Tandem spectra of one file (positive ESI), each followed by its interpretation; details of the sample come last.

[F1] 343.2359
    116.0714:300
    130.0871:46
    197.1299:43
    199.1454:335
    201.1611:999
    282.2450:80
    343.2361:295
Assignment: Formula candidates: C16H31N4O4+, score 0.77. If right, neutral C16H30N4O4, [M+H]+. If C16H31N4O4+: fragment formulas: 201.1611 C10H21N2O2+, 199.1454 C10H19N2O2+, 197.1299 C10H17N2O2+, 130.0871 C6H12NO2+, 116.0714 C5H10NO2+. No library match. It comes off at 2.6 min.

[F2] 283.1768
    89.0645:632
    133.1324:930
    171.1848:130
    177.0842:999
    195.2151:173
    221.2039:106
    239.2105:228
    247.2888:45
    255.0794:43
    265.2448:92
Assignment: Tentative composition C12H27O7+. This scan alone may not settle the call. Some main peaks are unassigned, so the spectrum may be mixed. It comes off at 2.6 min.

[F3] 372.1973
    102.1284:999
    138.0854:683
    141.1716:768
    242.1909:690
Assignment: Tentative composition C17H30N3O4S+. It comes off at 3.1 min.

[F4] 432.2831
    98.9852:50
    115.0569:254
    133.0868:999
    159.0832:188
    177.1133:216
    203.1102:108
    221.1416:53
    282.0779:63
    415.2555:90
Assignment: [M+NH4]+ of C18H38O10, probably Nonaethylene glycol, OCCOCCOCCOCCOCCOCCOCCOCCOCCO. Estimated probability 0.78. It comes off at 2.6 min.
Ranked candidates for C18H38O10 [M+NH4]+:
- 0.78 Nonaethylene glycol, OCCOCCOCCOCCOCCOCCOCCOCCOCCO
- 0.22 none of these
Peak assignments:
- 133.0868 = C6H13O3+ (*CCOCCOCCO)
- 177.1133 = C8H17O4+ (*CCOCCOCCOCCO)
- 415.2555 = C18H39O10+ loss of NH3

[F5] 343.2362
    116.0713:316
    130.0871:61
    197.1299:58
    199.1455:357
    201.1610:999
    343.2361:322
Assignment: Fragments with one fitting formula: 130.0871 C6H12NO2+, 116.0713 C5H10NO2+. Formula candidates: C16H31N4O4+, score 0.47. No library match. It comes off at 2.9 min.

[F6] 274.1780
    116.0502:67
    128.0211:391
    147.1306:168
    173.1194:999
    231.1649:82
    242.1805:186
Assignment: Tentative composition C12H24N3O4+. This scan alone may not settle the call. Some main peaks are unassigned, so the spectrum may be mixed. It comes off at 2.7 min.

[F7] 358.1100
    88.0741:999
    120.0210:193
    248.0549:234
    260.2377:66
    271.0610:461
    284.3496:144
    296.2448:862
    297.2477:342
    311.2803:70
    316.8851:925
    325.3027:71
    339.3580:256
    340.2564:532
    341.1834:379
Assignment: Tentative composition C16H22Cl2N3O2+. This scan alone may not settle the call. Some main peaks are unassigned, so the spectrum may be mixed. It comes off at 2.9 min.

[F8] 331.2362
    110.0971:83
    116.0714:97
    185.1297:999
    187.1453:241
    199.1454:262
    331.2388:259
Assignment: Fragments with one fitting formula: 116.0714 C5H10NO2+, 110.0971 C7H12N+. Formula candidates: C15H31N4O4+, score 0.21. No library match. It comes off at 2.7 min.

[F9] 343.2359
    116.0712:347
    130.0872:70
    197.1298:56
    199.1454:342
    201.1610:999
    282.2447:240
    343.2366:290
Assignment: Formula candidates: C16H31N4O4+, score 0.78. If right, neutral C16H30N4O4, [M+H]+. If C16H31N4O4+: fragment formulas: 201.1610 C10H21N2O2+, 199.1454 C10H19N2O2+, 197.1298 C10H17N2O2+, 130.0872 C6H12NO2+, 116.0712 C5H10NO2+. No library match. It comes off at 2.8 min.

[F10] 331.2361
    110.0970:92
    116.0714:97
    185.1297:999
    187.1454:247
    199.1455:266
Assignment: Fragments with one fitting formula: 116.0714 C5H10NO2+, 110.0970 C7H12N+. Formula candidates: C15H31N4O4+, score 0.24. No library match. It comes off at 2.8 min.

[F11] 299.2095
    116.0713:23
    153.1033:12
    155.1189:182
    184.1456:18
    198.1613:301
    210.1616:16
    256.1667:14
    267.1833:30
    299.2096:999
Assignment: Formula candidates: C14H27N4O3+, score 0.75. If right, neutral C14H26N4O3, [M+H]+. If C14H27N4O3+: peaks explained: 267.1833 C13H23N4O2+, 256.1667 C12H22N3O3+, 210.1616 C11H20N3O+, 198.1613 C10H20N3O+, 184.1456 C9H18N3O+, 155.1189 C8H15N2O+, 153.1033 C8H13N2O+, 116.0713 C5H10NO2+. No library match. It comes off at 2.7 min.

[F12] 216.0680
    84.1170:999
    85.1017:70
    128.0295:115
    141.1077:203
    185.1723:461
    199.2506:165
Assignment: Tentative composition C7H15NNaO3S+. This scan alone may not settle the call. Some main peaks are unassigned, so the spectrum may be mixed. It comes off at 2.7 min.

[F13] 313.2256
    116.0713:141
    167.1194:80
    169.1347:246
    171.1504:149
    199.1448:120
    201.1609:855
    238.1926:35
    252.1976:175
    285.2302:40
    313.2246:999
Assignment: Fragments with one fitting formula: 171.1504 C9H19N2O+, 169.1347 C9H17N2O+, 167.1194 C9H15N2O+, 116.0713 C5H10NO2+. Formula candidates: C15H29N4O3+, score 0.14. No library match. It comes off at 2.8 min.

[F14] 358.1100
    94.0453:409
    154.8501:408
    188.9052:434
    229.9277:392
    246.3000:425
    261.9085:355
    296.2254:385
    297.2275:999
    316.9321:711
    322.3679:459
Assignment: Tentative composition C16H22Cl2N3O2+. It comes off at 2.9 min.

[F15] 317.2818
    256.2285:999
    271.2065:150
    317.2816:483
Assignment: Tentative composition C17H37N2O3+. Another ion of the same compound would help confirm this. Estimated probability 0.61. It comes off at 3.1 min.
Peak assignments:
- 256.2285 = C15H30NO2+ loss of C2H7NO
- 317.2816 = C17H37N2O3+ precursor

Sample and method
Organism or sample type: Homo sapiens
MS platform: LTQ Orbitrap Velos
Study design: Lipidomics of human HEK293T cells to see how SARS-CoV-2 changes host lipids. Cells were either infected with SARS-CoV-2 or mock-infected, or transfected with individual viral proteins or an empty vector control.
This injection: strain: HEK293T; material: cells; time: 48 h
Study: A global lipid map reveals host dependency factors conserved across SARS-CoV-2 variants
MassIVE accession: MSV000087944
